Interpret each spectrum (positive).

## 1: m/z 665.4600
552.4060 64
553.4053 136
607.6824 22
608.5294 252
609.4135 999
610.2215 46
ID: Ion formula probably C42H64O4P+. What was isolated is the M+2 isotope of that ion. Observed at 3459 s.

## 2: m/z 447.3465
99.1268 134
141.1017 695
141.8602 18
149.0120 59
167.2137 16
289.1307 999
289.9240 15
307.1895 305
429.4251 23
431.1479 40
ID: Ion formula probably C28H47O4+. A better scan would help confirm this. Some main peaks are unassigned, so the spectrum may be mixed. Observed at 3474 s.

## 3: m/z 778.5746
294.3260 17
361.2712 31
364.2861 66 C22H38NO3+
385.3033 12
386.3413 27
387.3380 401
389.3522 157
390.3015 415 C24H40NO3+
392.3249 999
393.2908 88
394.3148 27
415.3095 27
418.3248 180
510.4165 12
637.5663 307 C40H78O3P+
638.2767 12
760.6075 230
ID: Ion formula probably C45H81NO7P+. (p = 0.73). Observed at 3461 s.

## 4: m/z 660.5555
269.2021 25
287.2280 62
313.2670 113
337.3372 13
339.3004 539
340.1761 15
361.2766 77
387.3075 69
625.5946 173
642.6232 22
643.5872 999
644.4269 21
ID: Ion formula probably C41H74NO5+. A better scan would help confirm this. Some main peaks are unassigned, so the spectrum may be mixed. Observed at 3478 s.

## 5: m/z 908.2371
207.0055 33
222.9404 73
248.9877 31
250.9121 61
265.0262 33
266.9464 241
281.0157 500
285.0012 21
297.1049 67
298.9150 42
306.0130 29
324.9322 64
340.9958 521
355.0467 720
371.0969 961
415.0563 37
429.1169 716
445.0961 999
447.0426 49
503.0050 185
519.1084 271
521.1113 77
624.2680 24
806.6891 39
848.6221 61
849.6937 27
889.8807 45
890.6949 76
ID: Likely siloxane background ion. A better scan would help confirm this. (p = 0.93). Observed at 3436 s.

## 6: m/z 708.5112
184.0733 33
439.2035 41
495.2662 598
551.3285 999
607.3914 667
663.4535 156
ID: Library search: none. Candidate ion formulas, none certain: C44H71NO4P+ 0.12. Precursor loses C2H7N to 663.4535. Observed at 3450 s.

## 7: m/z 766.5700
184.0005 57 C3H7NO6P+
280.2838 25
361.2524 15
378.2581 999
378.9867 51
389.2786 446
390.2043 15
392.2482 11
406.2919 70
585.6160 16
586.6842 14
611.6104 22
625.5358 165
707.5155 412
708.1655 14
723.5013 37
748.6113 162
ID: Ion formula probably C44H81NO7P+. (p = 0.83). Observed at 3491 s.

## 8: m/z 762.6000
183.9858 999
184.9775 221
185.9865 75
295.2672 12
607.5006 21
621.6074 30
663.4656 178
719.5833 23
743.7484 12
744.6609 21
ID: Ion C42H85NO8P+, likely [M]+ of C42H85NO8P; structure open. Some main peaks are unassigned, so the spectrum may be mixed. Observed at 3483 s.

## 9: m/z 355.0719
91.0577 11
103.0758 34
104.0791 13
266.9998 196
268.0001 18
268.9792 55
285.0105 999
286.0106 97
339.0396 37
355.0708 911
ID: Likely siloxane background ion. (p = 0.95). Observed at 3456 s.

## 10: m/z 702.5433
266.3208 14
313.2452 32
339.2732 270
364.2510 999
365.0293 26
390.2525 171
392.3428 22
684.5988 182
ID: Ion formula probably C39H77NO7P+. A better scan would help confirm this. Observed at 3474 s.

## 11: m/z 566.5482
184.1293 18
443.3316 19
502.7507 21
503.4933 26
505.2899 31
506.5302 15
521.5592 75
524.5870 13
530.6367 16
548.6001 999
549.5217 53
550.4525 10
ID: Ion formula probably C36H72NO3+. A better scan would help confirm this. Some main peaks are unassigned, so the spectrum may be mixed. Observed at 3465 s.

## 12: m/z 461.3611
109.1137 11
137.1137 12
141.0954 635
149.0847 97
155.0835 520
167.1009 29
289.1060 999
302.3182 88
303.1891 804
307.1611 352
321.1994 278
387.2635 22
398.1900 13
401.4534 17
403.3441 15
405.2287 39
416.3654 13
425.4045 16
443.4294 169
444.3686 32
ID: Ion formula probably C29H49O4+. A better scan would help confirm this. Some main peaks are unassigned, so the spectrum may be mixed. Observed at 3430 s.

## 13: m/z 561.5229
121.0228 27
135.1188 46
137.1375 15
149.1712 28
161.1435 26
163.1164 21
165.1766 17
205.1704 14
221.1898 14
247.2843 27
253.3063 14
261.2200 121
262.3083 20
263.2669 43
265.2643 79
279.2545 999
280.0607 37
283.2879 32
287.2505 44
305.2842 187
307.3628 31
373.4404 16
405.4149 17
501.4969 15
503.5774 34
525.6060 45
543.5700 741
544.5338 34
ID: Ion formula probably C37H69O3+. A better scan would help confirm this. Some main peaks are unassigned, so the spectrum may be mixed. Observed at 3439 s.

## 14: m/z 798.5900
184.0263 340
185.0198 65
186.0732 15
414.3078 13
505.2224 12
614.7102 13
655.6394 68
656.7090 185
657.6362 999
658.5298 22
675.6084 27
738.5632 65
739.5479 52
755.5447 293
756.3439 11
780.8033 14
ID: Ion formula probably C45H83NO8P+. What was isolated is the M+2 isotope of that ion. Observed at 3475 s.

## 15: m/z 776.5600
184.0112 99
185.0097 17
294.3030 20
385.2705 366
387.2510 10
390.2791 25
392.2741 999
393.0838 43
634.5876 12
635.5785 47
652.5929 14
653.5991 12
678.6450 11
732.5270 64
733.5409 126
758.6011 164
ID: The ion is C45H79NO7P+. A better scan would help confirm this. Observed at 3486 s.

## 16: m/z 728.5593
292.3575 11
337.2354 203
337.8630 11
339.2431 209
364.2281 520 C24H30NO2+
365.2725 181 C25H35NO+•
366.0522 12
390.2644 999 C23H36NO4+
392.2617 867
393.1091 21
587.5068 43 C38H67O4+
669.4825 13
710.5692 340
ID: Ion formula probably C41H79NO7P+. A better scan would help confirm this. (p = 0.70). Observed at 3493 s.

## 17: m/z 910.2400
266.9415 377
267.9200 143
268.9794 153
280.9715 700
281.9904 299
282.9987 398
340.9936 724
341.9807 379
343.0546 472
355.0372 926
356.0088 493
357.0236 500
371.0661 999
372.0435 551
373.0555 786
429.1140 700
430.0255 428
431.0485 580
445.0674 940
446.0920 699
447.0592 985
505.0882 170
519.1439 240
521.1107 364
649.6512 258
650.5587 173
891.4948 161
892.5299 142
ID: Likely siloxane background ion. A better scan would help confirm this. (p = 0.93). Observed at 3439 s.

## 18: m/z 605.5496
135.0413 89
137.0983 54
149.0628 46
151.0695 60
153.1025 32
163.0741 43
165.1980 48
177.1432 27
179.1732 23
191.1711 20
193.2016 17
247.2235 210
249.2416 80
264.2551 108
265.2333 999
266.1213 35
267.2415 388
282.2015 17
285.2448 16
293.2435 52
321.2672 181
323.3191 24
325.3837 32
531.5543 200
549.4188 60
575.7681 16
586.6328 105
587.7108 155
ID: The ion is C39H73O4+. A better scan would help confirm this. Observed at 3494 s.

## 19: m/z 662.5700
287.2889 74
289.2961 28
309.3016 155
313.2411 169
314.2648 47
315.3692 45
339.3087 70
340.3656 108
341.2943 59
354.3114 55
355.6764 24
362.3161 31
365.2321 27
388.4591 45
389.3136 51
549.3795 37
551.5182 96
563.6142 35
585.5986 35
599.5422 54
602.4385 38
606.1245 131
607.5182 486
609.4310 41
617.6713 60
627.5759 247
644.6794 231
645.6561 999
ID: Ion formula probably C41H76NO5+. A better scan would help confirm this. Some main peaks are unassigned, so the spectrum may be mixed. Observed at 3472 s.

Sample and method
Organism: Mus musculus
Instrument: LTQ Orbitrap Velos
Sample: time: 2 days; material: lung; method: lipidomics LC-MS/MS positive mode, LTQ Orbitrap Velos
Title: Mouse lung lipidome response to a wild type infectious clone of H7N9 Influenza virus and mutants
